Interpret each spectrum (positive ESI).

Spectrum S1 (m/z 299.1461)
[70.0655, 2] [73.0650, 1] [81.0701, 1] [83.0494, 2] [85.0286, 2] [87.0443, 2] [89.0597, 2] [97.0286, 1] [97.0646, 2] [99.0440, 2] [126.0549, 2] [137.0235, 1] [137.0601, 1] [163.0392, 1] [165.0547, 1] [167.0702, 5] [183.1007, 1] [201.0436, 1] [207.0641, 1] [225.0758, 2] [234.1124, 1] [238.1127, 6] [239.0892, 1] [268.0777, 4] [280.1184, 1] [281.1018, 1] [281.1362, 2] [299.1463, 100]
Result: Precursor loses H2O to 281.1362. Small ions: 97.0286 C5H5O2+, 89.0597 C4H9O2+, 87.0443 C4H7O2+, 85.0286 C4H5O2+, 83.0494 C5H7O+, 81.0701 C6H9+, 73.0650 C4H9O+, 70.0655 C4H8N+. It comes off at 0.6 min.

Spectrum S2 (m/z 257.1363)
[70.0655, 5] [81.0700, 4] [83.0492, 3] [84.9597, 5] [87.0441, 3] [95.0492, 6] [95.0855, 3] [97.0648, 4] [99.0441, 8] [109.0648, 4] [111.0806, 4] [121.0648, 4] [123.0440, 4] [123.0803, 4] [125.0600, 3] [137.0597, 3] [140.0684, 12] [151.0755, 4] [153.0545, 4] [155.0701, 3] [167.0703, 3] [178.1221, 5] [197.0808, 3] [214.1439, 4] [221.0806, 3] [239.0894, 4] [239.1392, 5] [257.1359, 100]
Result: Small ions: 95.0855 C7H11+, 87.0441 C4H7O2+, 81.0700 C6H9+, 70.0655 C4H8N+. It comes off at 0.6 min.

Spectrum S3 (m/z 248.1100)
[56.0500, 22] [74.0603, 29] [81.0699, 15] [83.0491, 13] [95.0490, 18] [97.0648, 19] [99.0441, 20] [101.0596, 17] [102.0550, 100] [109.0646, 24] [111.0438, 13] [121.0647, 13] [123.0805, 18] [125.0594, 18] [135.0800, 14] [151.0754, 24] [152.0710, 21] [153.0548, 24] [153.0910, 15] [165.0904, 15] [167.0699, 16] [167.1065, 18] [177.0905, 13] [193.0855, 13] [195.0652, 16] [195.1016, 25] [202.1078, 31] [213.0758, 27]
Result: Small ions: 81.0699 C6H9+, 74.0603 C3H8NO+, 56.0500 C3H6N+. It comes off at 0.6 min.

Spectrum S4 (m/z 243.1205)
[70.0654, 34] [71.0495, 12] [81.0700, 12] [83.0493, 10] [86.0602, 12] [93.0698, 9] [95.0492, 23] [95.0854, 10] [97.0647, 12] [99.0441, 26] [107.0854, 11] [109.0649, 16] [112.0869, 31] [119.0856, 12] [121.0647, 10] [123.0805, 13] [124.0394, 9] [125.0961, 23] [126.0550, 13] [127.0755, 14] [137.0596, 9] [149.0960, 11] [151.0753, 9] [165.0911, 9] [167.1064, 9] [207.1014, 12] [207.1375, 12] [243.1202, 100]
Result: Small ions: 119.0856 C9H11+, 107.0854 C8H11+, 93.0698 C7H9+, 86.0602 C4H8NO+, 81.0700 C6H9+, 71.0495 C4H7O+, 70.0654 C4H8N+. It comes off at 0.6 min.

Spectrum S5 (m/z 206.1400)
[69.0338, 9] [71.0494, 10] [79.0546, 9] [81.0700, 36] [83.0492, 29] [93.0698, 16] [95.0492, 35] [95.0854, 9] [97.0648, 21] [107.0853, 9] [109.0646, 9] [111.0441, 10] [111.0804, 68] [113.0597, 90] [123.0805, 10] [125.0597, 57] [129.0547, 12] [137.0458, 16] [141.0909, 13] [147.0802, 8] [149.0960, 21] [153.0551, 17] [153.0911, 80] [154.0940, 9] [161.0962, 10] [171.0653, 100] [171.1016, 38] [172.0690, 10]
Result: Best ion formula, uncertain: C9H20NO4+. It comes off at 0.6 min.
Peak formulas, by exact mass: 69.0338: C4H5O+ | 71.0494: C4H7O+ | 79.0546: C6H7+ | 81.0700: C6H9+ | 83.0492: C5H7O+ | 93.0698: C7H9+ | 95.0492: C6H7O+ | 95.0854: C7H11+ | 97.0648: C6H9O+ | 107.0853: C8H11+ loss of CH9NO4 | 109.0646: C7H9O+ loss of C2H11NO3 | 111.0441: C6H7O2+ loss of C3H13NO2 | 111.0804: C7H11O+ loss of C2H9NO3 | 113.0597: C6H9O2+ loss of C3H11NO2 | 125.0597: C7H9O2+ loss of C2H11NO2 | 129.0547: C6H9O3+ loss of C3H11NO | 141.0909: C8H13O2+ loss of CH7NO2 | 153.0911: C9H13O2+ loss of 2 H2O + NH3 | 171.1016: C9H15O3+ loss of H2O + NH3

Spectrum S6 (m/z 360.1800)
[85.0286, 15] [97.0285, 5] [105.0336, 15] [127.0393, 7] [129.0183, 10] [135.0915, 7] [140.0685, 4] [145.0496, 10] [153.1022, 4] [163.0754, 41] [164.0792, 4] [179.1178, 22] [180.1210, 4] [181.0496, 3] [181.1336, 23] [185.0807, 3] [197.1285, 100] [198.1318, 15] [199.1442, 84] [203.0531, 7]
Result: Best ion formula, uncertain: C20H26NO5+. Much of the strong signal is not assigned to this ion. It comes off at 0.6 min.

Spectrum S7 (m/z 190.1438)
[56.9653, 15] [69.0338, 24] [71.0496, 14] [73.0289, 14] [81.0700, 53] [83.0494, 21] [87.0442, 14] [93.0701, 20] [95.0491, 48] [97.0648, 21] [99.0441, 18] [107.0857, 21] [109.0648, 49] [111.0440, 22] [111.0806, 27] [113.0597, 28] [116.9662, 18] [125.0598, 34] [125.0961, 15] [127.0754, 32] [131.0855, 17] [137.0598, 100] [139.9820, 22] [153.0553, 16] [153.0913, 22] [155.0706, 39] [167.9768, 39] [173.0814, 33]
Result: C9H20NO3+; most likely C9H16O3 as [M+NH4]+. No structure assigned. It comes off at 0.6 min.
Peak formulas, by exact mass: 69.0338: C4H5O+ | 71.0496: C4H7O+ | 73.0289: C3H5O2+ | 81.0700: C6H9+ | 83.0494: C5H7O+ | 87.0442: C4H7O2+ | 93.0701: C7H9+ loss of C2H11NO3 | 95.0491: C6H7O+ loss of C3H13NO2 | 97.0648: C6H9O+ loss of C3H11NO2 | 99.0441: C5H7O2+ loss of C4H13NO | 107.0857: C8H11+ loss of CH9NO3 | 109.0648: C7H9O+ loss of C2H11NO2 | 111.0806: C7H11O+ loss of C2H9NO2 | 113.0597: C6H9O2+ loss of C3H11NO | 127.0754: C7H11O2+ loss of C2H9NO

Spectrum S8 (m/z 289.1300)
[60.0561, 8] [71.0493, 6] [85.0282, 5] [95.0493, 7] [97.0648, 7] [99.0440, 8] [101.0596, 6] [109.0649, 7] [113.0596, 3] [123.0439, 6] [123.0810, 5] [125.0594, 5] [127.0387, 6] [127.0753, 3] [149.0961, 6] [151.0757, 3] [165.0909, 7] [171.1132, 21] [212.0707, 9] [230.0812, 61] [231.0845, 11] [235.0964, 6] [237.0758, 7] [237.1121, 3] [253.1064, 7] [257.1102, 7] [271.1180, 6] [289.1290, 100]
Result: Best ion formula, uncertain: C14H17N4O3+. This scan alone may not settle the call. It comes off at 0.6 min.
Possible structures for C14H16N4O3 [M+H]+ (probability): Piromidic acid, CCn1cc(C(=O)O)c(=O)c2cnc(N3CCCC3)nc21 (0.22) | something else (0.78)
Peak formulas, by exact mass: 71.0493: C4H7O+ | 85.0282: C4H5O2+ | 95.0493: C6H7O+ | 97.0648: C6H9O+ | 99.0440: C5H7O2+ | 101.0596: C5H9O2+ | 109.0649: C7H9O+ | 113.0596: C6H9O2+ | 123.0439: C7H7O2+ | 125.0594: C7H9O2+ | 127.0387: C6H7O3+ | 127.0753: C7H11O2+ | 151.0757: C9H11O2+ | 165.0909: C10H13O2+ | 212.0707: C13H10NO2+ loss of CH7N3O | 230.0812: C13H12NO3+ loss of CH5N3 | 237.0758: C13H9N4O+ loss of CH8O2 | 271.1180: C14H15N4O2+ loss of H2O | 289.1290: precursor

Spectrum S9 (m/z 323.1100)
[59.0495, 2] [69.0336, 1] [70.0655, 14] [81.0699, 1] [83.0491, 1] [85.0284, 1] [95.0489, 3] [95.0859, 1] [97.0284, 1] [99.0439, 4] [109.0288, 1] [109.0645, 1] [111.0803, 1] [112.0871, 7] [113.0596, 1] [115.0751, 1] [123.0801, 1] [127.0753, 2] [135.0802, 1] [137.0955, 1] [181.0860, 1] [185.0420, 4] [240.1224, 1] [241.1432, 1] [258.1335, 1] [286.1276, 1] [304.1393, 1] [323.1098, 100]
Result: Small ions: 109.0288 C6H5O2+, 97.0284 C5H5O2+, 95.0859 C7H11+, 85.0284 C4H5O2+, 81.0699 C6H9+, 70.0655 C4H8N+, 69.0336 C4H5O+, 59.0495 C3H7O+. It comes off at 0.6 min.

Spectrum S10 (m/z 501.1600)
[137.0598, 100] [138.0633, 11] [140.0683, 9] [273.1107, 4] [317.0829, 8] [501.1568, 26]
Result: [M+Na]+ of C20H30O13; a weak lead is Kelampayoside A, COc1cc(OC2OC(COC3OCC(O)(CO)C3O)C(O)C(O)C2O)cc(OC)c1OC or something close to it. It comes off at 0.6 min.
Possible structures for C20H30O13 [M+Na]+ (probability): Kelampayoside A, COc1cc(OC2OC(COC3OCC(O)(CO)C3O)C(O)C(O)C2O)cc(OC)c1OC (0.10) | COc1cc(OC2OC(COC3OCC(O)C(O)C3O)C(O)C(O)C2O)cc(OC)c1OC (0.04) | something else (0.86)
Peak formulas, by exact mass: 137.0598: C8H9O2+ | 317.0829: C11H18NaO9+ | 501.1568: precursor

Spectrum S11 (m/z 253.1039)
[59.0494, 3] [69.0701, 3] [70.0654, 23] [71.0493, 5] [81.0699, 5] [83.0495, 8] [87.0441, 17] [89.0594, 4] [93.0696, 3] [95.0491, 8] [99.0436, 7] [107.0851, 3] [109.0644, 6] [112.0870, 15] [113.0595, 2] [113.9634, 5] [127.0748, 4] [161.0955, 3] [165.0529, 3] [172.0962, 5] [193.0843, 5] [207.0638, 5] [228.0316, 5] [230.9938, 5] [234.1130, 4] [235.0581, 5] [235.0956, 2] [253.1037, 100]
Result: Small ions: 107.0851 C8H11+, 93.0696 C7H9+, 89.0594 C4H9O2+, 87.0441 C4H7O2+, 83.0495 C5H7O+, 81.0699 C6H9+, 71.0493 C4H7O+, 69.0701 C5H9+, 59.0494 C3H7O+. It comes off at 0.6 min.

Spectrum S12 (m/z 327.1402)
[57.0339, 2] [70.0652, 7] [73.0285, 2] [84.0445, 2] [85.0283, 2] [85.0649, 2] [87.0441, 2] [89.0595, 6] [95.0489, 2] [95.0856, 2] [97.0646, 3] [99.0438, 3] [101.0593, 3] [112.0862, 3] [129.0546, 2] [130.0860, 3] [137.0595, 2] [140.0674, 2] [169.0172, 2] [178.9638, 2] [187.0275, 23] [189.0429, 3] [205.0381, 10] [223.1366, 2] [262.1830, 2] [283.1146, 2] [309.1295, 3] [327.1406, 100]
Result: Precursor loses H2O to 309.1295. Small ions: 112.0862 C5H10N3+, 95.0856 C7H11+, 89.0595 C4H9O2+, 87.0441 C4H7O2+, 85.0649 C5H9O+, 85.0283 C4H5O2+, 84.0445 C4H6NO+, 73.0285 C3H5O2+, 70.0652 C4H8N+, 57.0339 C3H5O+. It comes off at 0.6 min.

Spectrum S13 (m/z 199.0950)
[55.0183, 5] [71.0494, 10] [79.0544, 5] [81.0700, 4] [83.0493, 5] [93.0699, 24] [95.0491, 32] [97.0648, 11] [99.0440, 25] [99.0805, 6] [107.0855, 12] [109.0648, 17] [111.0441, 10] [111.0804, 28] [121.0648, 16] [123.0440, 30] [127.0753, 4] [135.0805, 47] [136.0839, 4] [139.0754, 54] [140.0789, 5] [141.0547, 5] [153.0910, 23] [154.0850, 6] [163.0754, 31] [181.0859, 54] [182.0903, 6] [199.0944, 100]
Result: Small ions: 141.0547 C7H9O3+, 111.0441 C6H7O2+, 109.0648 C7H9O+, 107.0855 C8H11+, 99.0805 C6H11O+, 93.0699 C7H9+, 83.0493 C5H7O+, 81.0700 C6H9+, 79.0544 C6H7+, 71.0494 C4H7O+, 55.0183 C3H3O+. It comes off at 0.6 min.

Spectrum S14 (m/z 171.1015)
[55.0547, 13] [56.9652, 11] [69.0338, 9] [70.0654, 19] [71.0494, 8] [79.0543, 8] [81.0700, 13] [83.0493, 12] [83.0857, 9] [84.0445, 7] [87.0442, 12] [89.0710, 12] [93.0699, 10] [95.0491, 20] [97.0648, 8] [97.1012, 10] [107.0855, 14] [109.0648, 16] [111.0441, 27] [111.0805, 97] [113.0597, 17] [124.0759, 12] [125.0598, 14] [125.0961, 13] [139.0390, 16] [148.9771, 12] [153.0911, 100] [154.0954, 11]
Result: Precursor loses H2O to 153.0911, C2H6O to 125.0598, C2H4O2 to 111.0805, CH2O2 + H2O to 107.0855. Small ions: 125.0598 C7H9O2+, 124.0759 C7H10NO+, 111.0805 C7H11O+, 111.0441 C6H7O2+, 107.0855 C8H11+, 97.1012 C7H13+, 93.0699 C7H9+, 87.0442 C4H7O2+, 83.0857 C6H11+, 83.0493 C5H7O+, 81.0700 C6H9+, 79.0543 C6H7+, 71.0494 C4H7O+, 69.0338 C4H5O+, 55.0547 C4H7+. It comes off at 0.6 min.

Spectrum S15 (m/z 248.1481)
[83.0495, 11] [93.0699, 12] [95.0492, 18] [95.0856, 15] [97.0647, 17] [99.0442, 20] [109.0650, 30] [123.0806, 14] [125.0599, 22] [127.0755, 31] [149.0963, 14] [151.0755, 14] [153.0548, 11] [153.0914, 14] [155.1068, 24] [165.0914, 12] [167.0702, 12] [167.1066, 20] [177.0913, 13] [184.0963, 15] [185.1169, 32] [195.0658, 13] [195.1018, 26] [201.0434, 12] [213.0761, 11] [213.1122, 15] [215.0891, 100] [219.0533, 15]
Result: C11H22NO5+; most likely C11H18O5 as [M+NH4]+. No structure assigned. It comes off at 0.7 min.
Peak formulas, by exact mass: 83.0495: C5H7O+ | 93.0699: C7H9+ | 95.0492: C6H7O+ | 95.0856: C7H11+ | 97.0647: C6H9O+ | 99.0442: C5H7O2+ | 109.0650: C7H9O+ | 125.0599: C7H9O2+ | 127.0755: C7H11O2+ | 151.0755: C9H11O2+ loss of C2H11NO3 | 153.0548: C8H9O3+ loss of C3H13NO2 | 153.0914: C9H13O2+ loss of C2H9NO3 | 155.1068: C9H15O2+ loss of C2H7NO3 | 165.0914: C10H13O2+ loss of CH9NO3 | 167.0702: C9H11O3+ loss of C2H11NO2 | 167.1066: C10H15O2+ loss of CH7NO3 | 177.0913: C11H13O2+ loss of H9NO3 | 184.0963: C9H14NO3+ loss of C2H8O2 | 185.1169: C10H17O3+ loss of CH5NO2 | 195.1018: C11H15O3+ loss of 2 H2O + NH3 | 213.1122: C11H17O4+ loss of H2O + NH3

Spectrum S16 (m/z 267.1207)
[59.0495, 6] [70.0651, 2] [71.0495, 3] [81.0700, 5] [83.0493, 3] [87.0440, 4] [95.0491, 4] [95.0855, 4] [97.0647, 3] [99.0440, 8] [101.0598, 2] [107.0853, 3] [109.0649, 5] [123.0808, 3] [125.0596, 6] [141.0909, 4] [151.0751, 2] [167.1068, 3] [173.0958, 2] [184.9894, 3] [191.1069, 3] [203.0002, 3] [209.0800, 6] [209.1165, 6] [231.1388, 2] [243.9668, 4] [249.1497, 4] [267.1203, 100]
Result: Small ions: 109.0649 C7H9O+, 107.0853 C8H11+, 101.0598 C5H9O2+, 95.0855 C7H11+, 87.0440 C4H7O2+, 83.0493 C5H7O+, 81.0700 C6H9+, 71.0495 C4H7O+, 70.0651 C4H8N+, 59.0495 C3H7O+. It comes off at 0.7 min.

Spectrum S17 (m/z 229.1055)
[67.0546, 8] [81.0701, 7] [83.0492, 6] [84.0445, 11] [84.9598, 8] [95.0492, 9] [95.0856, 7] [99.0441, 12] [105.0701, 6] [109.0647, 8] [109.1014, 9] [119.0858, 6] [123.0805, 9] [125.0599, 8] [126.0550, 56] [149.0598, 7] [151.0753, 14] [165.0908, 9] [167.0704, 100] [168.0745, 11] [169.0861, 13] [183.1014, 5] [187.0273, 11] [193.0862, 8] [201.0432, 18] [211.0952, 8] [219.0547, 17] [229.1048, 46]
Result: C11H17O5+; most likely C11H16O5 as [M+H]+. No structure assigned. This scan alone may not settle the call. It comes off at 0.7 min.
Peak formulas, by exact mass: 67.0546: C5H7+ | 81.0701: C6H9+ | 83.0492: C5H7O+ | 95.0492: C6H7O+ | 95.0856: C7H11+ | 99.0441: C5H7O2+ | 105.0701: C8H9+ | 109.0647: C7H9O+ | 109.1014: C8H13+ | 119.0858: C9H11+ | 125.0599: C7H9O2+ | 149.0598: C9H9O2+ loss of C2H8O3 | 151.0753: C9H11O2+ loss of C2H6O3 | 165.0908: C10H13O2+ loss of CH2O2 + H2O | 167.0704: C9H11O3+ loss of C2H6O2 | 169.0861: C9H13O3+ loss of C2H4O2 | 183.1014: C10H15O3+ loss of CH2O2 | 193.0862: C11H13O3+ loss of 2 H2O | 229.1048: precursor

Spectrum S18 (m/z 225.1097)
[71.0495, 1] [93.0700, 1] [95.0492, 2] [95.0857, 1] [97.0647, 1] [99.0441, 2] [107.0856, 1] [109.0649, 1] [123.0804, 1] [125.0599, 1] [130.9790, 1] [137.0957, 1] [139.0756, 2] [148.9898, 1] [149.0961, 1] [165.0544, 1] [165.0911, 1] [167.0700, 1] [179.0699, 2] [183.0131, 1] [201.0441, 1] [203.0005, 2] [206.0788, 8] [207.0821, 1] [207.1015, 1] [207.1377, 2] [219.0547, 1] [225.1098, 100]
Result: C10H18NaO4+; most likely C10H18O4 as [M+Na]+. No structure assigned. It comes off at 0.7 min.

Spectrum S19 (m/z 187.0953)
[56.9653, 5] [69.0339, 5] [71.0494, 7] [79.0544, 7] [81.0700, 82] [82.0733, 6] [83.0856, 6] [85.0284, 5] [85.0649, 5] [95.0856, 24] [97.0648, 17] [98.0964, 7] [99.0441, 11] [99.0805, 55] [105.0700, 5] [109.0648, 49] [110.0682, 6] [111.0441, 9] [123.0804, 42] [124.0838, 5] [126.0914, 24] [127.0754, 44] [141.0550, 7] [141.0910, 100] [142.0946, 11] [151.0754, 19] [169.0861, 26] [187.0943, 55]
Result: Precursor loses H2O to 169.0861, 2 H2O to 151.0754, CH2O2 to 141.0910, C2H4O2 to 127.0754. Small ions: 141.0910 C8H13O2+, 141.0550 C7H9O3+, 127.0754 C7H11O2+, 126.0914 C7H12NO+, 111.0441 C6H7O2+, 109.0648 C7H9O+, 99.0805 C6H11O+, 99.0441 C5H7O2+, 97.0648 C6H9O+, 95.0856 C7H11+, 85.0649 C5H9O+, 83.0856 C6H11+, 81.0700 C6H9+, 79.0544 C6H7+, 71.0494 C4H7O+. It comes off at 0.7 min.

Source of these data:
Sample origin: Homo sapiens
MS platform: Q Exactive
Run details: method: C18 reverse phase, positive ESI, Q Exactive; time: day 7; material: oral cavity swab; extract: ethanol-water (9:1)
Tags: SEED, untargeted metabolomics, fecal
Accession: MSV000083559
